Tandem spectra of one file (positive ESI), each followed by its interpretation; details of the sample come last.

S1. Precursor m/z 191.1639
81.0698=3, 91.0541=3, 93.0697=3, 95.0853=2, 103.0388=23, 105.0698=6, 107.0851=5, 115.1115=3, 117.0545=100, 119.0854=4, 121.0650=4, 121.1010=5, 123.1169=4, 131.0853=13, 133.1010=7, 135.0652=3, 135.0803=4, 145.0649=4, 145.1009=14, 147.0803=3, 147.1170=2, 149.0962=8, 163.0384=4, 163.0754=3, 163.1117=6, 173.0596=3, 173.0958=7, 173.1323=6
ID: Unassigned. Retention 411 s.

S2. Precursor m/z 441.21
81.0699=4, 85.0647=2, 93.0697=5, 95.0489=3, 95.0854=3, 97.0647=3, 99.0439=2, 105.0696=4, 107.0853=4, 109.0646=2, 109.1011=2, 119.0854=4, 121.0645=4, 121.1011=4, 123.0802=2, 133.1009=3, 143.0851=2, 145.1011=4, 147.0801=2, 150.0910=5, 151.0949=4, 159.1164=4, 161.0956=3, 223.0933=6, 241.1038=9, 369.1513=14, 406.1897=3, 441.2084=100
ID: Small ions: 159.1164 C12H15+, 150.0910 C9H12NO+, 143.0851 C11H11+, 123.0802 C8H11O+, 121.0645 C8H9O+, 119.0854 C9H11+, 109.1011 C8H13+, 109.0646 C7H9O+, 107.0853 C8H11+, 105.0696 C8H9+, 99.0439 C5H7O2+, 97.0647 C6H9O+, 95.0854 C7H11+, 95.0489 C6H7O+, 93.0697 C7H9+, 85.0647 C5H9O+, 81.0699 C6H9+. Retention 458 s.

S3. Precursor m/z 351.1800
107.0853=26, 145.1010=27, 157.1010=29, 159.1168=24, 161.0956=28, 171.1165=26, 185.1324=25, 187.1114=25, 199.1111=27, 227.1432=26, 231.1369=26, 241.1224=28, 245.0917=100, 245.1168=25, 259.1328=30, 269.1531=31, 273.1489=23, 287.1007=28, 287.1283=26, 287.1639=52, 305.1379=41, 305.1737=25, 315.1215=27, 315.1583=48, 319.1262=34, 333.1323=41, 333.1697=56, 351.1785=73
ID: Small ions: 171.1165 C13H15+, 159.1168 C12H15+, 157.1010 C12H13+, 107.0853 C8H11+. Retention 361 s.

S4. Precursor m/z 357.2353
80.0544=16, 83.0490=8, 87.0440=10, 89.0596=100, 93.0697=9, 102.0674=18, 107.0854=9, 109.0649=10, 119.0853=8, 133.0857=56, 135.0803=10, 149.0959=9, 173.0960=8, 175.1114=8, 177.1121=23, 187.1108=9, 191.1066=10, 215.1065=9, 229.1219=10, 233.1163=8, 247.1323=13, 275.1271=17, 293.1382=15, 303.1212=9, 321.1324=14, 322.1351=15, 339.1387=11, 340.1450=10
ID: Small ions: 149.0959 C10H13O+, 119.0853 C9H11+, 109.0649 C7H9O+, 107.0854 C8H11+, 93.0697 C7H9+, 89.0596 C4H9O2+, 87.0440 C4H7O2+, 83.0490 C5H7O+. Retention 290 s.

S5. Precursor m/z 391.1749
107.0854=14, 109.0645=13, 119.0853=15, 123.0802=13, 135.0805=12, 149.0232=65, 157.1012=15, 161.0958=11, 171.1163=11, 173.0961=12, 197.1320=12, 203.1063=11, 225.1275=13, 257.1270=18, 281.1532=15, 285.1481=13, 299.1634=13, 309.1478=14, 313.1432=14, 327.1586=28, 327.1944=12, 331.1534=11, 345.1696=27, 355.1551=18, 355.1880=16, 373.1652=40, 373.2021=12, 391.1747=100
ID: Small ions: 171.1163 C13H15+, 157.1012 C12H13+, 123.0802 C8H11O+, 119.0853 C9H11+, 109.0645 C7H9O+, 107.0854 C8H11+. Retention 374 s.

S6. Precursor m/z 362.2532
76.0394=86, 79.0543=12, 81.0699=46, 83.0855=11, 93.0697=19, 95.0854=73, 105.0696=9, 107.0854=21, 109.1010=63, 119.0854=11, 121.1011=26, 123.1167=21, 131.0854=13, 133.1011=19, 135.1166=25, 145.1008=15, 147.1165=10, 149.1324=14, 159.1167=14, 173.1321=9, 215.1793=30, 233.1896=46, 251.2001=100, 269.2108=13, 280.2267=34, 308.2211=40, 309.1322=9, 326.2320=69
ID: Small ions: 159.1167 C12H15+, 149.1324 C11H17+, 147.1165 C11H15+, 135.1166 C10H15+, 131.0854 C10H11+, 123.1167 C9H15+, 119.0854 C9H11+, 109.1010 C8H13+, 107.0854 C8H11+, 105.0696 C8H9+, 95.0854 C7H11+, 93.0697 C7H9+, 83.0855 C6H11+, 81.0699 C6H9+, 79.0543 C6H7+, 76.0394 C2H6NO2+. Retention 323 s.

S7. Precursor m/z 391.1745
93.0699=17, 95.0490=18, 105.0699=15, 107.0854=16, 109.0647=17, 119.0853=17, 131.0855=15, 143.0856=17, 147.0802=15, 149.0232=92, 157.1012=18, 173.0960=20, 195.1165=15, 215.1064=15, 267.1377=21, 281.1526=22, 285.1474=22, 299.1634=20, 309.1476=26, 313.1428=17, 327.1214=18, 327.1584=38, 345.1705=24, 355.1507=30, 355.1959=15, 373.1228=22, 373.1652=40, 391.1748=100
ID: Small ions: 157.1012 C12H13+, 143.0856 C11H11+, 131.0855 C10H11+, 119.0853 C9H11+, 109.0647 C7H9O+, 107.0854 C8H11+, 105.0699 C8H9+, 95.0490 C6H7O+, 93.0699 C7H9+. Retention 340 s.

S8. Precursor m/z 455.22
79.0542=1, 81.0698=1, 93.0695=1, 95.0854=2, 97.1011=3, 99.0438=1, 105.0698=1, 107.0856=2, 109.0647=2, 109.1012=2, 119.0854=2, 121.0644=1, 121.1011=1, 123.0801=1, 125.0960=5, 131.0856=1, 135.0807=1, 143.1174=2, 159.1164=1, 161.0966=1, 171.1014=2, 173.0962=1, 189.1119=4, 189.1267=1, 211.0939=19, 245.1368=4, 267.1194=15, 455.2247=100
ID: Small ions: 171.1014 C9H15O3+, 143.1174 C7H15N2O+, 125.0960 C8H13O+, 121.0644 C8H9O+, 119.0854 C9H11+, 109.1012 C8H13+, 109.0647 C7H9O+, 107.0856 C8H11+, 105.0698 C8H9+, 97.1011 C7H13+, 95.0854 C7H11+, 93.0695 C7H9+. Retention 467 s.

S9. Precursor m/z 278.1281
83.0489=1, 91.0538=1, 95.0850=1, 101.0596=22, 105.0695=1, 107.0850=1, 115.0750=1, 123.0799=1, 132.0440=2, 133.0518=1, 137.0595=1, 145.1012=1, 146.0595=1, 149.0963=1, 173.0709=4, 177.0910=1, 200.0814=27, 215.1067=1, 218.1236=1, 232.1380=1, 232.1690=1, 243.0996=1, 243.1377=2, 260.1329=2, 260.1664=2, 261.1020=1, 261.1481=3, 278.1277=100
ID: Small ions: 132.0440 C8H6NO+, 101.0596 C5H9O2+. Retention 442 s.

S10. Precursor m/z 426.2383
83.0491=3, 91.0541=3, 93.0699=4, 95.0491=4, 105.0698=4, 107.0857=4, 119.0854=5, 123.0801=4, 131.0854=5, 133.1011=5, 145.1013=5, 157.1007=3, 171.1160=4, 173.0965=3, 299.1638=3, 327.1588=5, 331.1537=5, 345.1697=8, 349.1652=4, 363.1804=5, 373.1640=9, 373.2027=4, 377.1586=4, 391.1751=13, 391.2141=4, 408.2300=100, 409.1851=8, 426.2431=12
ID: No confident match or formula. Retention 406 s.

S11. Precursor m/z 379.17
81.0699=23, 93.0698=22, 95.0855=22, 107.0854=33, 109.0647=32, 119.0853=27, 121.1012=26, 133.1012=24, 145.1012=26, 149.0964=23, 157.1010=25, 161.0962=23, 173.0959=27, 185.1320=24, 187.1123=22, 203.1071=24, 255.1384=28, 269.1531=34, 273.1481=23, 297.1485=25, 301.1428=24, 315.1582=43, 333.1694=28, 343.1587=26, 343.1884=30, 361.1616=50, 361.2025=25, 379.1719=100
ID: Reads as calcium adduct ion (CaC15H33NO5S+). Estimated probability 0.60. Retention 421 s.

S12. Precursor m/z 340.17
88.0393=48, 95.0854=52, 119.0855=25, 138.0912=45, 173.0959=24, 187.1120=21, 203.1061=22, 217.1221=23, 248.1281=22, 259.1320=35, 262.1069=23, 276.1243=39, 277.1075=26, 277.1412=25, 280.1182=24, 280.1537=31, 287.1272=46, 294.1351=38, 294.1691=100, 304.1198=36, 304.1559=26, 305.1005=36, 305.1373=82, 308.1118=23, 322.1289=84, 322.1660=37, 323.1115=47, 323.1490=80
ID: Small ions: 138.0912 C8H12NO+, 119.0855 C9H11+, 95.0854 C7H11+, 88.0393 C3H6NO2+. Retention 267 s.

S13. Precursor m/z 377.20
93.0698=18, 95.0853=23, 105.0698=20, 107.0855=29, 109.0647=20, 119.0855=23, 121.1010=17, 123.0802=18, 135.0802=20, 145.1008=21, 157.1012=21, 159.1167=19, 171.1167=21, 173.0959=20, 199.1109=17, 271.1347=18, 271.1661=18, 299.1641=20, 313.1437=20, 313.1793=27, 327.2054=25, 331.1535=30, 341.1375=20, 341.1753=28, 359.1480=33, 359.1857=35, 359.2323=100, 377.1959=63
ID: Small ions: 171.1167 C13H15+, 159.1167 C12H15+, 157.1012 C12H13+, 123.0802 C8H11O+, 119.0855 C9H11+, 109.0647 C7H9O+, 107.0855 C8H11+, 105.0698 C8H9+, 95.0853 C7H11+, 93.0698 C7H9+. Retention 389 s.

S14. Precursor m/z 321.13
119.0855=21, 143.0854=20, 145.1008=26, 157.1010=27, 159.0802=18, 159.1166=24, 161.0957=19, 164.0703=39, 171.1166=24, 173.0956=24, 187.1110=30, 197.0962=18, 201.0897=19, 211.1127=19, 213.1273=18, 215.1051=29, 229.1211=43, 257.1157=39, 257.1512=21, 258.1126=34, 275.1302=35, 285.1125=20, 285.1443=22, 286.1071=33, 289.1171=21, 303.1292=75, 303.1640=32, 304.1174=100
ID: Small ions: 171.1166 C13H15+, 159.1166 C12H15+, 157.1010 C12H13+, 143.0854 C11H11+, 119.0855 C9H11+. Retention 261 s.

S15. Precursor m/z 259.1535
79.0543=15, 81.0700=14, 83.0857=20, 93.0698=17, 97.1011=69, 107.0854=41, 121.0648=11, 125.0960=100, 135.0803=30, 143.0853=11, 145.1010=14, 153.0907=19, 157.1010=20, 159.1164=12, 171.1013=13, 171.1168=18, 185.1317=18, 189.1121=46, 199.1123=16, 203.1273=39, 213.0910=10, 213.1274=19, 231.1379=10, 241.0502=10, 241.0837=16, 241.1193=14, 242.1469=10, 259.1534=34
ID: Small ions: 171.1013 C9H15O3+, 153.0907 C9H13O2+, 125.0960 C8H13O+, 107.0854 C8H11+, 97.1011 C7H13+, 93.0698 C7H9+, 83.0857 C6H11+, 81.0700 C6H9+, 79.0543 C6H7+. Retention 383 s.

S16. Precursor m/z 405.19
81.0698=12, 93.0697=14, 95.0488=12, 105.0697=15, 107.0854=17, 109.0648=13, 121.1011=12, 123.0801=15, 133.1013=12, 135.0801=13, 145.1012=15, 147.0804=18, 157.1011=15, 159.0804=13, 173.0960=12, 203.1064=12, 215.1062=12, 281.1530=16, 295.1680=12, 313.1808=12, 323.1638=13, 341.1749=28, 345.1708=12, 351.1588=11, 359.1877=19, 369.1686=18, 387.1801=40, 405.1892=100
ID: Small ions: 157.1011 C12H13+, 123.0801 C8H11O+, 109.0648 C7H9O+, 107.0854 C8H11+, 105.0697 C8H9+, 95.0488 C6H7O+, 93.0697 C7H9+, 81.0698 C6H9+. Retention 384 s.

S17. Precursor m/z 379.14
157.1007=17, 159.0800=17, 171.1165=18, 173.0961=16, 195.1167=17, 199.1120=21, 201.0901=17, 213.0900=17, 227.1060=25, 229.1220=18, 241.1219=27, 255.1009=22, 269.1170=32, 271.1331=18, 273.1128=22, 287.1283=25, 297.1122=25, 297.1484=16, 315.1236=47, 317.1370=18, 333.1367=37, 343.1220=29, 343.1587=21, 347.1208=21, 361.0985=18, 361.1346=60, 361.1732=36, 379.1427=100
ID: Small ions: 171.1165 C13H15+, 159.0800 C11H11O+, 157.1007 C12H13+. Retention 229 s.

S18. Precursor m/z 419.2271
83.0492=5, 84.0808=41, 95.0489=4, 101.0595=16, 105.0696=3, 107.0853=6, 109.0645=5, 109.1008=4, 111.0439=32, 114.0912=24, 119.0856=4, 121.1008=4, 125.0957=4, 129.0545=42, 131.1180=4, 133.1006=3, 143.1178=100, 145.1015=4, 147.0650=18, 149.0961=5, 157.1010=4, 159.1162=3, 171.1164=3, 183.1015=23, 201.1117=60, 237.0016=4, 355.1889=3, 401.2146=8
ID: Small ions: 149.0961 C10H13O+, 147.0650 C6H11O4+, 143.1178 C7H15N2O+, 129.0545 C6H9O3+, 114.0912 C6H12NO+, 111.0439 C6H7O2+, 109.0645 C7H9O+, 107.0853 C8H11+, 101.0595 C5H9O2+, 84.0808 C5H10N+. Retention 446 s.

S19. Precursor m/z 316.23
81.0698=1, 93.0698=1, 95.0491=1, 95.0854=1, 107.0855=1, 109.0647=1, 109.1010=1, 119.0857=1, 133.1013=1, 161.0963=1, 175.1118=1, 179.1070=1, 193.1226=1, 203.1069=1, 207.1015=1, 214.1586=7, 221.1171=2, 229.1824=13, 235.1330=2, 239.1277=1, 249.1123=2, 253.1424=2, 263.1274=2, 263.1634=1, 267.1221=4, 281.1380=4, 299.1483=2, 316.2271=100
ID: Small ions: 109.1010 C8H13+, 109.0647 C7H9O+, 107.0855 C8H11+, 95.0854 C7H11+, 95.0491 C6H7O+, 93.0698 C7H9+, 81.0698 C6H9+. Retention 380 s.
